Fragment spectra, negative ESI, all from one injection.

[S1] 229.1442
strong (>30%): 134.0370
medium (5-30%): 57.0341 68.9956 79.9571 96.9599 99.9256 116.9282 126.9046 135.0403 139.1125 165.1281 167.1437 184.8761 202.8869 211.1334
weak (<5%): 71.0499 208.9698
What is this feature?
Ion formula probably C12H21O4-. Possibly formed in the source. Much of the strong signal is not assigned to this ion. CE 50.

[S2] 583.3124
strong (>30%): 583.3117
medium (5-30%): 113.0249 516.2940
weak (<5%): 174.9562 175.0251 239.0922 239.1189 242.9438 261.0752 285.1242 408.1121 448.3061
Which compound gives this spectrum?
Ion formula probably C30H47O11-. CE 25.

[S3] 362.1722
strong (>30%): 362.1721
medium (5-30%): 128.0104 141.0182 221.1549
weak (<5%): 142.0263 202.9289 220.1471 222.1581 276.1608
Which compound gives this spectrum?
Formula candidates: C18H24N3O5- 0.83. If right, neutral C18H25N3O5, [M-H]-. If C18H24N3O5-: peaks explained: 276.1608 C16H22NO3-, 221.1549 C14H21O2-, 142.0263 C4H4N3O3-, 141.0182 C6H5O4-, 128.0104 C3H2N3O3-. CE 20.

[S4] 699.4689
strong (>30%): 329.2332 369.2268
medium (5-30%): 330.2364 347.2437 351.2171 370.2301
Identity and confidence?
Formula candidates: C38H67O11- 0.86. If C38H67O11-: peaks explained: 369.2268 C20H33O6-, 351.2171 C20H31O5-, 347.2437 C18H35O6-, 329.2332 C18H33O5-. CE 25.

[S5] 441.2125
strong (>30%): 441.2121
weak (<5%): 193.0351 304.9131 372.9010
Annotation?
Ion formula probably C22H33O9-. Estimated probability 0.86. CE 10.
Peak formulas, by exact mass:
- 441.2121: C22H33O9- (precursor)
- 193.0351: C6H9O7-

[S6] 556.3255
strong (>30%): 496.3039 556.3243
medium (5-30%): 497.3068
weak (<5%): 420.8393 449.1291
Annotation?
C25H51NO10P-; most likely C23H48NO8P as [M+CH3COO]-. No structure assigned. Another ion of the same compound would help confirm this. Estimated probability 0.84. CE 10.
Peak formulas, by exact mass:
- 556.3243: C25H51NO10P- (precursor)
- 496.3039: C23H47NO8P- (loss of C2H4O2)

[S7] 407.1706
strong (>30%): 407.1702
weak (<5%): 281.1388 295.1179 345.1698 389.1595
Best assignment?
C21H27O8-; most likely C21H28O8 as [M-H]-. No structure assigned. Estimated probability 0.87. CE 10.
Peak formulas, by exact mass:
- 407.1702: C21H27O8- (precursor)
- 389.1595: C21H25O7- (loss of H2O)
- 345.1698: C20H25O5- (loss of CH2O3)
- 295.1179: C15H19O6-
- 281.1388: C15H21O5-

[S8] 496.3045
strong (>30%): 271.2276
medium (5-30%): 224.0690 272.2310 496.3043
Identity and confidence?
C23H47NO8P-; most likely C23H48NO8P as [M-H]-. No structure assigned. Estimated probability 0.89. CE 25.
Peak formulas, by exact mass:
- 496.3043: C23H47NO8P- (precursor)
- 271.2276: C16H31O3-
- 224.0690: C7H15NO5P-

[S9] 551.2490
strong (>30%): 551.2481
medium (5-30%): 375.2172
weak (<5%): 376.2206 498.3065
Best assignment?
C28H39O11-; most likely C28H40O11 as [M-H]-. No structure assigned. Estimated probability 0.84. CE 10.
Peak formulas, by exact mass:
- 551.2481: C28H39O11- (precursor)
- 375.2172: C22H31O5-

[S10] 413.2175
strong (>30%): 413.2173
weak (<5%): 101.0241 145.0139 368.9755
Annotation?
Ion formula probably C21H33O8-. Estimated probability 0.85. CE 10.
Peak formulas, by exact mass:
- 413.2173: C21H33O8- (precursor)
- 145.0139: C5H5O5-
- 101.0241: C4H5O3-

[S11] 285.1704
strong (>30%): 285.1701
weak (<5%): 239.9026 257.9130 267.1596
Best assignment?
Ion formula probably C15H25O5-. CE 10.

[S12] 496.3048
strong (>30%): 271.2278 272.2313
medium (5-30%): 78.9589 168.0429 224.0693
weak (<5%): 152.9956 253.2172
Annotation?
C23H47NO8P-; most likely C23H48NO8P as [M-H]-. No structure assigned. Estimated probability 0.90. CE 50.
Peak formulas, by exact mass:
- 271.2278: C16H31O3-
- 253.2172: C16H29O2-
- 224.0693: C7H15NO5P-
- 168.0429: C4H11NO4P-
- 152.9956: C3H6O5P-
- 78.9589: O3P-

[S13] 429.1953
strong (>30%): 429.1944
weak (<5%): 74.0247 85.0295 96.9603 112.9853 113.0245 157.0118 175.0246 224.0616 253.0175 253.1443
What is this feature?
Small ions: 113.0245 C5H5O3-, 85.0295 C4H5O2-, 74.0247 C2H4NO2-. Commonly read as 113.0245 (hexuronic acid or hexose fragment), 74.0247 (glycinate), though other structures fit. CE 25.

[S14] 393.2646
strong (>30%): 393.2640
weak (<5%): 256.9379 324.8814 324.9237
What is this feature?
Ion formula probably C23H37O5-. CE 10.

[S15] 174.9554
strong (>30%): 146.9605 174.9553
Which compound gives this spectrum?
Reads as inorganic or metal-containing ion. A better scan would help confirm this. Estimated probability 0.78. CE 10.

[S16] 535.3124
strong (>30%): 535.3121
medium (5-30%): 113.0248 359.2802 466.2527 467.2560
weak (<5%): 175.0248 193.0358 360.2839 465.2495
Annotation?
Neutral losses: C6H8O6 to 359.2802. Small ions: 113.0248 C5H5O3-. Commonly read as 113.0248 (hexuronic acid or hexose fragment), though other structures fit. CE 20.

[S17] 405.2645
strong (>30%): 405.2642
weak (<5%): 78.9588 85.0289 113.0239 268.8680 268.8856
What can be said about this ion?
The ion is C24H37O5-. CE 25.

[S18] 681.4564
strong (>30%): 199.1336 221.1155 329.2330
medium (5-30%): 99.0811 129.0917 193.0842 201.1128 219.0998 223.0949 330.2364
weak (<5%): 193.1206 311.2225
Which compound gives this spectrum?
Small ions: 129.0917 C7H13O2-, 99.0811 C6H11O-. CE 50.

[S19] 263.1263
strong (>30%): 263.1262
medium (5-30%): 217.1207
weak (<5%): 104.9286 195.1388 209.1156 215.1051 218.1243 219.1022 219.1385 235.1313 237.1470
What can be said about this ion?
Neutral losses: CO to 235.1313, CH2O2 to 217.1207. CE 25.

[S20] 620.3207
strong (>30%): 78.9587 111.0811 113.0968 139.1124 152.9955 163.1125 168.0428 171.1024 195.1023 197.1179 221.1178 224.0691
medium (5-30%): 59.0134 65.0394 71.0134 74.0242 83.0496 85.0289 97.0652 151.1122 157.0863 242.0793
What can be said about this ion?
Formula candidates: C29H51NO11P- 0.83. If right, neutral C29H52NO11P, [M-H]-. If C29H51NO11P-: fragments: 242.0793 C7H17NO6P-, 224.0691 C7H15NO5P-, 221.1178 C13H17O3-, 197.1179 C11H17O3-, 195.1023 C11H15O3-, 171.1024 C9H15O3-, 168.0428 C4H11NO4P-, 163.1125 C11H15O-, 157.0863 C8H13O3-, 152.9955 C3H6O5P-, 151.1122 C10H15O-, 139.1124 C9H15O-, 113.0968 C7H13O-, 111.0811 C7H11O-, 97.0652 C6H9O-, 85.0289 C4H5O2-, 83.0496 C5H7O-, 78.9587 O3P-, 74.0242 C2H4NO2-, 71.0134 C3H3O2-, 65.0394 C5H5-, 59.0134 C2H3O2-. CE 50.

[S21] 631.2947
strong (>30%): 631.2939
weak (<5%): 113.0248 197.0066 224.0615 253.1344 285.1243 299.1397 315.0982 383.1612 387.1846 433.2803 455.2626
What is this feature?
Neutral losses: C6H8O6 to 455.2626. Small ions: 113.0248 C5H5O3-. Commonly read as 113.0248 (hexuronic acid or hexose fragment), though other structures fit. CE 25.

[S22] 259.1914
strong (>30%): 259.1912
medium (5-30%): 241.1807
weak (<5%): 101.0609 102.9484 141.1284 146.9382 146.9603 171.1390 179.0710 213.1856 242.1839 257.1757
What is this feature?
The ion is C14H27O4-. A better scan would help confirm this. Estimated probability 0.97. CE 25.
Peak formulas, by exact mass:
- 259.1912: C14H27O4- (precursor)
- 241.1807: C14H25O3- (loss of H2O)
- 213.1856: C13H25O2- (loss of CH2O2)
- 171.1390: C10H19O2- (loss of C4H8O2)
- 141.1284: C9H17O-
- 101.0609: C5H9O2-

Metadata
Source given for the study: Homo sapiens
Data set: Recurrent unidentified spectra of human plasma (consensus spectra)
